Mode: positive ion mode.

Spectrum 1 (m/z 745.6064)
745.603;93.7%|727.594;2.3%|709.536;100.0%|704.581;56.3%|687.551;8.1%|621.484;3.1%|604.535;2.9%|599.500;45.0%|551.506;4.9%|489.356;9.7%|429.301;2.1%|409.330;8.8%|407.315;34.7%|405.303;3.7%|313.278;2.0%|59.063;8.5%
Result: Ion formula probably C45H81N2O6+. This ion alone may not settle the call. (p = 0.87). It comes off at 8.2 min.
Peaks:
  407.315 = C25H43O4+
  489.356 = C30H49O5+
  687.551 = C43H75O6+ (loss of C2H6N2)
  704.581 = C43H78NO6+ (loss of C2H3N)
  745.603 = C45H81N2O6+ precursor

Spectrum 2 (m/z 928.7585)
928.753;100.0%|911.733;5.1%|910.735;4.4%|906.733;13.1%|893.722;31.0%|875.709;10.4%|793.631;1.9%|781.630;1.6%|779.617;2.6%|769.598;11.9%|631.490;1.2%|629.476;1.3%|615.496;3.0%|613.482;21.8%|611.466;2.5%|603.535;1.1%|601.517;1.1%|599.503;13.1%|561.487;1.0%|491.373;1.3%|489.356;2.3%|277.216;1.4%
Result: Ion formula probably C57H102NO8+. It comes off at 8.3 min.
Peaks:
  277.216 = C18H29O2+
  489.356 = C30H49O5+
  491.373 = C30H51O5+
  599.503 = C39H67O4+
  611.466 = C39H63O5+
  613.482 = C39H65O5+
  615.496 = C39H67O5+
  629.476 = C39H65O6+
  769.598 = C48H81O7+
  781.630 = C50H85O6+
  875.709 = C57H95O6+ (loss of 2 H2O + NH3)
  893.722 = C57H97O7+ (loss of H2O + NH3)
  911.733 = C57H99O8+ (loss of NH3)
  928.753 = C57H102NO8+ precursor

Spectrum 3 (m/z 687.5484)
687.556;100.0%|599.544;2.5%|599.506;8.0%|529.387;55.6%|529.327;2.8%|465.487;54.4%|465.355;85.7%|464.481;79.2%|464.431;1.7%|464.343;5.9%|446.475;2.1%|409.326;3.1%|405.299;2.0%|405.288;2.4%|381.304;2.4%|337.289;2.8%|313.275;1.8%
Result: Ion formula probably C43H75O6+. This ion alone may not settle the call. (p = 0.74). It comes off at 8.2 min.
Peaks:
  465.355 = C28H49O5+
  529.387 = C33H53O5+
  599.506 = C39H67O4+ (loss of C4H8O2)
  687.556 = C43H75O6+ precursor

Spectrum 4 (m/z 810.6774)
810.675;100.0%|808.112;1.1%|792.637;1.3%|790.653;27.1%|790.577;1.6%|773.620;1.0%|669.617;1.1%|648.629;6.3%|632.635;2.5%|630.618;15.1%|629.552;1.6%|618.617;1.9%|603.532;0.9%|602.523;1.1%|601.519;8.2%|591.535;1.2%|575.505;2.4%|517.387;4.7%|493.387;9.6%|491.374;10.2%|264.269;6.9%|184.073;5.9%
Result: Likely formula C48H91NO8 ([M+H]+, ion C48H92NO8+). It comes off at 8.2 min.

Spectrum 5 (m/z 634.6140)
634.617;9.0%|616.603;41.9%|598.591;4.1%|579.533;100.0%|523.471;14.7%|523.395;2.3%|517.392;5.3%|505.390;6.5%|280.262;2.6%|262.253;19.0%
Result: Ion formula C41H80NO3+; adduct and structure open. Much of the strong signal is not assigned to this ion. It comes off at 8.3 min.

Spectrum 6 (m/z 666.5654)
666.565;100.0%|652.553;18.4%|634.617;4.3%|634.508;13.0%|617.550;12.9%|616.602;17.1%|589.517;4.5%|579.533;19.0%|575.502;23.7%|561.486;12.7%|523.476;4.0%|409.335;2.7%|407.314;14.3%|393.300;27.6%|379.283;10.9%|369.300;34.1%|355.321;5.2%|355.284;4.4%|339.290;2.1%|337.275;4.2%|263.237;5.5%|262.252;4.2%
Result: Ion formula probably C40H76NO6+. Class: Glycerolipids. (p = 0.76). It comes off at 8.3 min.
Peaks:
  262.252 = C18H32N+
  263.237 = C18H31O+
  337.275 = C21H37O3+
  339.290 = C21H39O3+
  355.284 = C21H39O4+
  355.321 = C22H43O3+
  369.300 = C22H41O4+
  379.283 = C23H39O4+
  393.300 = C24H41O4+
  407.314 = C25H43O4+
  409.335 = C25H45O4+
  523.476 = C33H63O4+
  561.486 = C36H65O4+
  575.502 = C37H67O4+ (loss of C3H9NO2)
  579.533 = C37H71O4+ (loss of C3H5NO2)
  589.517 = C38H69O4+ (loss of C2H7NO2)
  652.553 = C39H74NO6+ (loss of CH2)
  666.565 = C40H76NO6+ precursor

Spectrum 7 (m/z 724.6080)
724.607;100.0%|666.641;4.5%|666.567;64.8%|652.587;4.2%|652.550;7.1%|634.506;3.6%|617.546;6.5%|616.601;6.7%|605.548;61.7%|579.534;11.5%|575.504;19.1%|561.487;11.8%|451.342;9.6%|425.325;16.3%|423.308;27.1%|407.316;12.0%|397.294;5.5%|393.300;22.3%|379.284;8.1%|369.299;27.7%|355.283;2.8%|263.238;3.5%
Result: Ion formula probably C43H82NO7+. (p = 0.57). It comes off at 8.3 min.
Peaks:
  263.238 = C18H31O+
  355.283 = C21H39O4+
  369.299 = C22H41O4+
  379.284 = C23H39O4+
  393.300 = C24H41O4+
  397.294 = C23H41O5+
  407.316 = C25H43O4+
  423.308 = C25H43O5+
  425.325 = C25H45O5+
  451.342 = C27H47O5+
  561.487 = C36H65O4+
  575.504 = C37H67O4+
  579.534 = C37H71O4+
  605.548 = C39H73O4+
  616.601 = C41H78NO2+
  617.546 = C40H73O4+
  652.550 = C39H74NO6+ (loss of C4H8O)
  652.587 = C40H78NO5+ (loss of C3H4O2)
  666.567 = C40H76NO6+ (loss of C3H6O)
  724.607 = C43H82NO7+ precursor

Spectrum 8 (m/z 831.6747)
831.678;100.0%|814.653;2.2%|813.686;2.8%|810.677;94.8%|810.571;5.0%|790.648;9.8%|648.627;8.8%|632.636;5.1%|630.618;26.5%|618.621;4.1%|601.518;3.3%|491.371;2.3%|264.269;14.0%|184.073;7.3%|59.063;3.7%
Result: Ion formula probably C50H91N2O7+. This ion alone may not settle the call. It comes off at 8.2 min.

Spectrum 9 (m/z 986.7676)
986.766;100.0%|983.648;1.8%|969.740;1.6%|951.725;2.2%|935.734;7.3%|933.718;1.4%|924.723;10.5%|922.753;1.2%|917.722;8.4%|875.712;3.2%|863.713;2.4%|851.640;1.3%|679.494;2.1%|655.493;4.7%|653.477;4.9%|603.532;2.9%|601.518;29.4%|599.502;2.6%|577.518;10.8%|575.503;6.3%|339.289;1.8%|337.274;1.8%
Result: Ion formula probably C59H104NO10+. (p = 0.51). It comes off at 8.3 min.
Peaks:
  337.274 = C21H37O3+
  339.289 = C21H39O3+
  575.503 = C37H67O4+
  577.518 = C37H69O4+
  599.502 = C39H67O4+
  601.518 = C39H69O4+
  603.532 = C39H71O4+
  653.477 = C41H65O6+
  655.493 = C41H67O6+
  863.713 = C56H95O6+
  875.712 = C57H95O6+
  922.753 = C58H100NO7+ (loss of CH2O2 + H2O)
  924.723 = C57H98NO8+ (loss of C2H6O2)
  933.718 = C59H97O8+ (loss of 2 H2O + NH3)
  951.725 = C59H99O9+ (loss of H2O + NH3)
  969.740 = C59H101O10+ (loss of NH3)
  986.766 = C59H104NO10+ precursor

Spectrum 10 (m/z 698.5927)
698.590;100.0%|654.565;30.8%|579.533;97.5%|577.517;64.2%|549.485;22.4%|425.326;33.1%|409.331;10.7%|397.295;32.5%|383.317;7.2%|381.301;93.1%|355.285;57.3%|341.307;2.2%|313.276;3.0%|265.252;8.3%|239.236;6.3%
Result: Candidate ion formulas, none certain: C41H80NO7+ (score 0.70, explains 99%). The first would be C41H79NO7 as [M+H]+. Under C41H80NO7+: fragments: 654.565 C39H76NO6+, 579.533 C37H71O4+, 577.517 C37H69O4+, 549.485 C35H65O4+, 425.326 C25H45O5+, 409.331 C25H45O4+, 397.295 C23H41O5+, 383.317 C23H43O4+, 381.301 C23H41O4+, 355.285 C21H39O4+, 265.252 C18H33O+, 239.236 C16H31O+. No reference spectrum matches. It comes off at 8.3 min.

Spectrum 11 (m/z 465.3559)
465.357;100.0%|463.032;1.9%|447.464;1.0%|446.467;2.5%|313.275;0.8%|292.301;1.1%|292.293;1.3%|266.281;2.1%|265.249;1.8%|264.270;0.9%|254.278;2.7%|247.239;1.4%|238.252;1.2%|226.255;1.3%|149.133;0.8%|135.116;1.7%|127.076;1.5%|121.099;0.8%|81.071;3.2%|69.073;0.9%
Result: Ion formula probably C28H49O5+. It comes off at 8.2 min.

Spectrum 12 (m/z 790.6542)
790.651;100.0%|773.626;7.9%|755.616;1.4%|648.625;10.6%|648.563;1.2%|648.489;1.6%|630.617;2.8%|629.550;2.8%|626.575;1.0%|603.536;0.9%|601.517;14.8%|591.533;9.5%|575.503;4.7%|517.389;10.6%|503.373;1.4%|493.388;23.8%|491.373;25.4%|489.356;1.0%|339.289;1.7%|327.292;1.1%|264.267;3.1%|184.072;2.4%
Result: Ion formula probably C48H88NO7+. (p = 0.89). It comes off at 8.2 min.
Peaks:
  264.267 = C18H34N+
  327.292 = C20H39O3+
  339.289 = C21H39O3+
  491.373 = C30H51O5+
  493.388 = C30H53O5+
  503.373 = C31H51O5+
  517.389 = C32H53O5+
  575.503 = C37H67O4+
  591.533 = C38H71O4+
  601.517 = C39H69O4+
  626.575 = C38H76NO5+
  629.550 = C41H73O4+
  630.617 = C42H80NO2+
  648.625 = C42H82NO3+
  755.616 = C48H83O6+ (loss of H2O + NH3)
  773.626 = C48H85O7+ (loss of NH3)
  790.651 = C48H88NO7+ precursor

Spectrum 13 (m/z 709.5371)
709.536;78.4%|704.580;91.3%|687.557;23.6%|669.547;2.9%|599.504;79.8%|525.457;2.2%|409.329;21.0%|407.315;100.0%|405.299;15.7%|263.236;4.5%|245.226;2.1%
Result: Ion formula probably C43H74NaO6+. This ion alone may not settle the call. (p = 0.72). It comes off at 8.2 min.

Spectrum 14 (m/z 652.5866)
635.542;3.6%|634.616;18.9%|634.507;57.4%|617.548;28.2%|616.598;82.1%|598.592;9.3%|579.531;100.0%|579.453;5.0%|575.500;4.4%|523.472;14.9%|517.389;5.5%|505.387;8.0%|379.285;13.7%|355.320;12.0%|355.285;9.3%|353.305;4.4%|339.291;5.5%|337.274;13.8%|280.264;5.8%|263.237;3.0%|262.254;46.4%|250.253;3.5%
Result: Ion formula C40H78NO5+; adduct and structure open. Class: Glycerolipids. A better scan would help confirm this. (p = 0.94). It comes off at 8.3 min.
Peaks:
  262.254 = C18H32N+
  280.264 = C18H34NO+
  337.274 = C21H37O3+
  339.291 = C21H39O3+
  353.305 = C22H41O3+
  355.285 = C21H39O4+
  355.320 = C22H43O3+
  523.472 = C33H63O4+
  575.500 = C37H67O4+ (loss of C3H11NO)
  579.531 = C37H71O4+ (loss of C3H7NO)
  617.548 = C40H73O4+ (loss of H2O + NH3)

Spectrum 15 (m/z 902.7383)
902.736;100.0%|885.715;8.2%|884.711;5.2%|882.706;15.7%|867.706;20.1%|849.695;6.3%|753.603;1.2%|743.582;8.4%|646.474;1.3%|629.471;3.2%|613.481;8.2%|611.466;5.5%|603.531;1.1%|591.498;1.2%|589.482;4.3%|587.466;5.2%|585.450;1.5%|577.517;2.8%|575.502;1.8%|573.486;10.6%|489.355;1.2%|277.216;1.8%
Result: Neutral losses: NH3 to 885.715, H2O + NH3 to 867.706. No formula scored well. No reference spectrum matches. It comes off at 8.2 min.

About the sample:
Organism: Rattus norvegicus
Preparation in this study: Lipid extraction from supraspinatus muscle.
Setting: left shoulder
Material: supraspinatus muscle
Time: 60 days after surgery
Health: rotator cuff tear
Title: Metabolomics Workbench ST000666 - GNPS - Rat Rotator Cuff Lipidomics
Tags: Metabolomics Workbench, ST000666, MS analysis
